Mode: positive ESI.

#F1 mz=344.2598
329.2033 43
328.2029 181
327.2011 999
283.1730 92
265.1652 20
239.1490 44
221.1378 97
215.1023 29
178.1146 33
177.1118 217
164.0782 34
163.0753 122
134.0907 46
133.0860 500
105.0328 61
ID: Best ion formula, uncertain: C22H34NO2+. This scan alone may not settle the call. Much of the strong signal is not assigned to this ion. Retention 2.3 min.

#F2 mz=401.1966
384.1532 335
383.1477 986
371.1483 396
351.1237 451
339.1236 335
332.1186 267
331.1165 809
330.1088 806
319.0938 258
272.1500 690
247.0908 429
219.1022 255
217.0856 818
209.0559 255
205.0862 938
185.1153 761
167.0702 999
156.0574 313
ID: Best ion formula, uncertain: C23H29O6+. Confidence 0.54. Retention 3.0 min.
Peak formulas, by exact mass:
  167.0702 = C9H11O3+
  185.1153 = C10H17O3+
  205.0862 = C12H13O3+
  217.0856 = C13H13O3+
  219.1022 = C13H15O3+
  331.1165 = C18H19O6+ loss of C5H10
  339.1236 = C20H19O5+ loss of C3H10O
  371.1483 = C21H23O6+ loss of C2H6

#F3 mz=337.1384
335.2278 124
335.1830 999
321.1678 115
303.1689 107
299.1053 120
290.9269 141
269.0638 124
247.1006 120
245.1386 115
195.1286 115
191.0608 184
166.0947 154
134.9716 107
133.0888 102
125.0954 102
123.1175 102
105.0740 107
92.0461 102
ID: Best ion formula, uncertain: C19H22NaO4+. This ion alone may not settle the call. Retention 3.4 min.

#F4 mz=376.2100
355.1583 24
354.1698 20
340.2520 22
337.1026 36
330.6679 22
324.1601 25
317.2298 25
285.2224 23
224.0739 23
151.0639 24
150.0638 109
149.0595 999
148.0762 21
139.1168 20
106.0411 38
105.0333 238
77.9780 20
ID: Best ion formula, uncertain: C21H30NO5+. Confidence 0.73. Retention 5.4 min.
Peak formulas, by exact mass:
  105.0333 = C7H5O+
  149.0595 = C9H9O2+

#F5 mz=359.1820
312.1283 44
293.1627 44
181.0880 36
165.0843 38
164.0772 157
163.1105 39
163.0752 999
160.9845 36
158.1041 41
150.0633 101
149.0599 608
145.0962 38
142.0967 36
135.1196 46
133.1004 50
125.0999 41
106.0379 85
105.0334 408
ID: Best ion formula, uncertain: C21H27O5+. This scan alone may not settle the call. Confidence 0.84. Retention 5.4 min.
Peak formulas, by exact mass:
  105.0334 = C7H5O+
  133.1004 = C10H13+
  149.0599 = C9H9O2+
  163.0752 = C10H11O2+

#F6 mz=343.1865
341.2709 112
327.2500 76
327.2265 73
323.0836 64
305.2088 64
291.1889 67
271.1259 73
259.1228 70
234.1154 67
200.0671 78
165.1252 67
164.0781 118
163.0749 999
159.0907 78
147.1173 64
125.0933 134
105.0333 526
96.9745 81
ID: Best ion formula, uncertain: C21H27O4+. This scan alone may not settle the call. Confidence 0.63. Retention 5.5 min.
Peak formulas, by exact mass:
  105.0333 = C7H5O+
  147.1173 = C11H15+
  163.0749 = C10H11O2+
  165.1252 = C11H17O+

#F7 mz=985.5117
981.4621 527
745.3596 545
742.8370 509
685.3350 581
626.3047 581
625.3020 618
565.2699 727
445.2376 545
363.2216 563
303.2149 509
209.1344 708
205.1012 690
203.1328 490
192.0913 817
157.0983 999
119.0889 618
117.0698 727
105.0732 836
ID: Best ion formula, uncertain: C51H78NaO17+. This ion alone may not settle the call. Confidence 0.73. Retention 5.8 min.
Peak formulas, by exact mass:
  117.0698 = C9H9+
  205.1012 = C16H13+
  303.2149 = C16H31O5+

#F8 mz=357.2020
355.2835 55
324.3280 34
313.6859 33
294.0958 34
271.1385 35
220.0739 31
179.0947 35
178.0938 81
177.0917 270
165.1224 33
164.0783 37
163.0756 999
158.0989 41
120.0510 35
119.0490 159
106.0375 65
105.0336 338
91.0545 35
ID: Best ion formula, uncertain: C22H29O4+. This scan alone may not settle the call. Confidence 0.62. Retention 6.4 min.
Peak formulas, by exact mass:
  105.0336 = C7H5O+
  119.0490 = C8H7O+
  163.0756 = C10H11O2+
  177.0917 = C11H13O2+

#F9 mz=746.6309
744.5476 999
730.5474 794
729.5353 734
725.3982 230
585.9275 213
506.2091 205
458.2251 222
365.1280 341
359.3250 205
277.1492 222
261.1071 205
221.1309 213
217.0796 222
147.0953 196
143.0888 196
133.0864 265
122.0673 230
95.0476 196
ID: Best ion formula, uncertain: C46H84NO6+. Retention 6.5 min.

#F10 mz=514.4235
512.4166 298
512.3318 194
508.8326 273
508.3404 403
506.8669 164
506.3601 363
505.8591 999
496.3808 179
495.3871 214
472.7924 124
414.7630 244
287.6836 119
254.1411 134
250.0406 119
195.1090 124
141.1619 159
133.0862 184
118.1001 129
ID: Best ion formula, uncertain: C26H58NO8+. The selected precursor is its M+2 isotope peak. Retention 6.5 min.

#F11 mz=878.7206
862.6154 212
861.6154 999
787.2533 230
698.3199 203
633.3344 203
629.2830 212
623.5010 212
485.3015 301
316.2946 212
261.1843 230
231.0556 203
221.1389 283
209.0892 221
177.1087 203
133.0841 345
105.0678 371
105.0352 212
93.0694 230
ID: Best ion formula, uncertain: C56H96NO6+. Retention 6.5 min.

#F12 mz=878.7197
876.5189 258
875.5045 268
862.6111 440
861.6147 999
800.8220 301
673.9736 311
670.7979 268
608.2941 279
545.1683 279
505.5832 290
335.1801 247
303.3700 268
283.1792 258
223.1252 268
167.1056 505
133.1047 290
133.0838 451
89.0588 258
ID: Best ion formula, uncertain: C56H96NO6+. This scan alone may not settle the call. Retention 6.6 min.

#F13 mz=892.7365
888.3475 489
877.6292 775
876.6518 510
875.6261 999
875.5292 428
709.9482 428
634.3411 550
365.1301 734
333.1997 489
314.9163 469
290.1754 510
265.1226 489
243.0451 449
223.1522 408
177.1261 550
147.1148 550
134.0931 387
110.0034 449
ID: Best ion formula, uncertain: C57H98NO6+. Retention 7.2 min.

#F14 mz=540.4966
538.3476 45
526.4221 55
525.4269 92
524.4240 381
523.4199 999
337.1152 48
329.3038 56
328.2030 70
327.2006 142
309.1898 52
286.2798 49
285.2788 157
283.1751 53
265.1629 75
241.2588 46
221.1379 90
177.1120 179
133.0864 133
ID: Best ion formula, uncertain: C33H66NO4+. Much of the strong signal is not assigned to this ion. Retention 7.3 min.

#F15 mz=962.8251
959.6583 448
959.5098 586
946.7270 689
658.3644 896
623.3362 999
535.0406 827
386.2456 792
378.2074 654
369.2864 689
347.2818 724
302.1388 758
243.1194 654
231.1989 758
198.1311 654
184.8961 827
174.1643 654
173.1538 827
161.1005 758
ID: Best ion formula, uncertain: C62H108NO6+. This scan alone may not settle the call. Retention 8.1 min.

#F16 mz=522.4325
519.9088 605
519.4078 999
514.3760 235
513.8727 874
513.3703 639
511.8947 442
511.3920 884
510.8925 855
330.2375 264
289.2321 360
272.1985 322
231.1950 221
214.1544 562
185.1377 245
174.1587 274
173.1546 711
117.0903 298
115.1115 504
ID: Best ion formula, uncertain: C28H60NO7+. This scan alone may not settle the call. Retention 8.3 min.

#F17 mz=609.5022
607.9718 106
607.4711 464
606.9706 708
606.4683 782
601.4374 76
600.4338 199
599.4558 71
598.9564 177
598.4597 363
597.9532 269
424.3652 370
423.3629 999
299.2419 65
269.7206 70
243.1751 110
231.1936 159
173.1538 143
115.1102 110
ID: Best ion formula, uncertain: C32H69N2O8+. This ion alone may not settle the call. Retention 8.9 min.

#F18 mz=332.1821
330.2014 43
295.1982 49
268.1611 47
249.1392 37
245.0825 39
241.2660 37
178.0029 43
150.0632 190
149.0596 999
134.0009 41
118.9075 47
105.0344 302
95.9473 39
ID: Best ion formula, uncertain: C19H26NO4+. This scan alone may not settle the call. Confidence 0.67. Retention 9.2 min.
Peak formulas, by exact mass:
  105.0344 = C7H5O+
  149.0596 = C9H9O2+

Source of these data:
Organism: Homo sapiens
Instrument: maXis
Run details: material: skin swab
Title: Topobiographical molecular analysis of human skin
